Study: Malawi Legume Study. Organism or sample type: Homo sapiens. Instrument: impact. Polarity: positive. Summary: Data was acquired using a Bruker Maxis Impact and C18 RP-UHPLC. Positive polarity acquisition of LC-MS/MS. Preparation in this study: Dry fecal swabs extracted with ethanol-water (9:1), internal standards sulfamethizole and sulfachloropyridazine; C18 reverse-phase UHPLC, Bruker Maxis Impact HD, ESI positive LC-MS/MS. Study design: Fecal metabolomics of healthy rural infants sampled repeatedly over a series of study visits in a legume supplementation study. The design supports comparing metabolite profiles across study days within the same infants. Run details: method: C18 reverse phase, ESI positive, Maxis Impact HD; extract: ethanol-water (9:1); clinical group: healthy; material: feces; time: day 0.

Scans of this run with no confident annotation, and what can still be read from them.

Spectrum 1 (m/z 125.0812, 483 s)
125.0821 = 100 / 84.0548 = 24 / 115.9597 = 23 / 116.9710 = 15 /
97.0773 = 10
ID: Ion formula probably C5H9N4+. May be an in-source fragment.

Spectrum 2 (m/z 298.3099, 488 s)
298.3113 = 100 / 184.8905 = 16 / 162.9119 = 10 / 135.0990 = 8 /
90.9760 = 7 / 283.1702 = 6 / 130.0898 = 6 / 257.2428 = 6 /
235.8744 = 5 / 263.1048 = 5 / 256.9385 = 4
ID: Ion formula probably C19H40NO+.

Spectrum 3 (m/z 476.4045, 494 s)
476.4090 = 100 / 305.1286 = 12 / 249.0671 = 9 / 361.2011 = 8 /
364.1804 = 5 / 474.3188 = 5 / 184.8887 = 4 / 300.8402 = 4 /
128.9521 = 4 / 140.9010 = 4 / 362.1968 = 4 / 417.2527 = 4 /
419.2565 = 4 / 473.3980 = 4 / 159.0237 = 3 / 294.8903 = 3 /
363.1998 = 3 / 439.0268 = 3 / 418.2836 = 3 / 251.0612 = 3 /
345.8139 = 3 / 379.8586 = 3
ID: Ion formula probably C28H55NNaO3+. This ion alone may not settle the call.

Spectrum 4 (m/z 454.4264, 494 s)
436.4163 = 100 = C28H54NO2+ loss of H2O / 454.4259 = 80 = C28H56NO3+ (precursor) / 437.4156 = 28 / 184.1332 = 27 = C10H18NO2+ /
270.3159 = 27 = C18H40N+ / 138.1285 = 13 = C9H16N+ / 408.4239 = 7 / 271.3218 = 7 /
166.1264 = 6 / 409.4265 = 6 / 436.3458 = 4
ID: [M+H]+ of C28H55NO3; a weak lead is 10-(octadecylamino)-10-oxodecanoic acid, CCCCCCCCCCCCCCCCCCNC(=O)CCCCCCCCC(=O)O or something close to it. Class: Fatty Acyls.
Possible structures for C28H55NO3 [M+H]+ (probability): 10-(octadecylamino)-10-oxodecanoic acid, CCCCCCCCCCCCCCCCCCNC(=O)CCCCCCCCC(=O)O (0.66); not listed (0.34)

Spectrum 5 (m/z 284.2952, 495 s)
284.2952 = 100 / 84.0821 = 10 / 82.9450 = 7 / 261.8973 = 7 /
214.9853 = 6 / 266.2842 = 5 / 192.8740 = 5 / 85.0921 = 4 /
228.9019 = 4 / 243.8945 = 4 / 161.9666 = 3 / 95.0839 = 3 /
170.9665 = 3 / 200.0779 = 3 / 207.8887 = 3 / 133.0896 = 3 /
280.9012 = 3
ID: C18H38NO+; most likely C18H37NO as [M+H]+. No structure assigned.

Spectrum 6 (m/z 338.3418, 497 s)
338.3439 = 100 = C22H44NO+ (precursor) / 321.3168 = 14 = C22H41O+ loss of NH3 / 128.1119 = 6 / 97.1000 = 6 = C7H13+ /
111.1145 = 5 / 135.1164 = 5 = C10H15+ / 322.3159 = 5 / 303.3029 = 4 = C22H39+ loss of H2O + NH3 /
184.1695 = 4 = C11H22NO+ / 83.0861 = 4 = C6H11+ / 142.1215 = 4 = C8H16NO+ / 240.2273 = 3 /
163.1467 = 3 / 81.0705 = 3 = C6H9+ / 181.1573 = 3 / 212.2032 = 3 /
95.0850 = 2 = C7H11+ / 149.1359 = 2 / 123.1146 = 2 / 97.0644 = 2 = C6H9O+ /
121.1004 = 2 = C9H13+ / 297.2968 = 2
ID: Tentatively the lipid FA 22:1 amide (C22H43NO, [M+H]+).

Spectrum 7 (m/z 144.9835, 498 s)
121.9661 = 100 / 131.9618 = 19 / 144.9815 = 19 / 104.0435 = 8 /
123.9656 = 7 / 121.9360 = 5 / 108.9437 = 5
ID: Ion formula probably C5H2N2NaS+. A better scan would help confirm this. Much of the strong signal is not assigned to this ion.

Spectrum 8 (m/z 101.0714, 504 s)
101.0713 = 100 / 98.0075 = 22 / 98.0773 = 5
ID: Ion formula probably C4H9N2O+.

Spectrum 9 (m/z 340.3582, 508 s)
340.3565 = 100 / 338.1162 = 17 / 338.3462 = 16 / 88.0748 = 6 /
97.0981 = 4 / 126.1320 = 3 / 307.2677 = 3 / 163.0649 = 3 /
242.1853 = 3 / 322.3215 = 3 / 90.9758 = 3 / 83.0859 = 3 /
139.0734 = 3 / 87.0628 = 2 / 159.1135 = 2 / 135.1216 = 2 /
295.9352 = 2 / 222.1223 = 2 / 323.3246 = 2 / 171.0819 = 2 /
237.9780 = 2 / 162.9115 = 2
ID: Ion formula probably C22H46NO+. A better scan would help confirm this.

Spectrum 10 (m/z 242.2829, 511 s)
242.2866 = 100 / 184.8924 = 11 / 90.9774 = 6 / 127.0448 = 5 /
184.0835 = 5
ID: Composition C16H36N+; not identified further. A better scan would help confirm this.

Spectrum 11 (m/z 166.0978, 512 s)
166.0986 = 100 = C8H12N3O+ (precursor) / 124.0879 = 73 = C6H10N3+ loss of C2H2O / 125.0741 = 13 / 85.0420 = 8 /
107.0537 = 6 / 131.0450 = 6 / 120.0789 = 5 / 148.0844 = 5 /
96.0810 = 4 = C6H10N+ loss of C2H2N2O / 144.9804 = 4 / 126.0539 = 3
ID: Ion formula probably C8H12N3O+. A better scan would help confirm this.

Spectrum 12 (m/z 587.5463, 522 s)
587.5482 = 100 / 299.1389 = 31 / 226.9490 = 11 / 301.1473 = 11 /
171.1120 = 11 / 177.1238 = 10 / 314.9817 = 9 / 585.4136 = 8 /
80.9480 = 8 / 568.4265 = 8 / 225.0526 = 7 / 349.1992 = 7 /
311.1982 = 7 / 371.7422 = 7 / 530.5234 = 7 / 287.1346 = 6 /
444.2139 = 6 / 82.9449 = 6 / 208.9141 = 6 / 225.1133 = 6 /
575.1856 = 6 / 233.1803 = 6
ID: Ion formula probably C36H72N2NaO2+. This ion alone may not settle the call.

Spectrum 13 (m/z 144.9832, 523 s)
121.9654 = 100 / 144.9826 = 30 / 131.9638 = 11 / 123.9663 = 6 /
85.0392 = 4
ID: Ion formula probably C5H2N2NaS+. A better scan would help confirm this. Much of the strong signal is not assigned to this ion.

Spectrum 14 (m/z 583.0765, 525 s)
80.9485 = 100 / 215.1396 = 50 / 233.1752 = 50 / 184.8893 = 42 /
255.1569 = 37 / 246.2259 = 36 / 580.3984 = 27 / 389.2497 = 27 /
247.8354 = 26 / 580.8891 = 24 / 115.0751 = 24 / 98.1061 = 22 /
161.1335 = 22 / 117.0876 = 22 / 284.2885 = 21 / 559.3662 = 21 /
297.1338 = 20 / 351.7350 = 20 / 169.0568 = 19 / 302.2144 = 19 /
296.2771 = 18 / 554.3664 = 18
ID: Reads as inorganic or metal-containing ion. A better scan would help confirm this.

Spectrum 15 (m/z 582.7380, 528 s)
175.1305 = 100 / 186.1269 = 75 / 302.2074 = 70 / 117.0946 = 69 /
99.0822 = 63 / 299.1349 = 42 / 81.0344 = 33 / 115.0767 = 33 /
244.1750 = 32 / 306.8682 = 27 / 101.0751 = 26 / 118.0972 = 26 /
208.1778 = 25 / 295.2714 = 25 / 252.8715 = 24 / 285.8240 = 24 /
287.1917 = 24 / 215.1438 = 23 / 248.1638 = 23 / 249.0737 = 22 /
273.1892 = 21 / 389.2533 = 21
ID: Fragments with one fitting formula: 115.0767 C6H11O2+, 81.0344 C5H5O+.
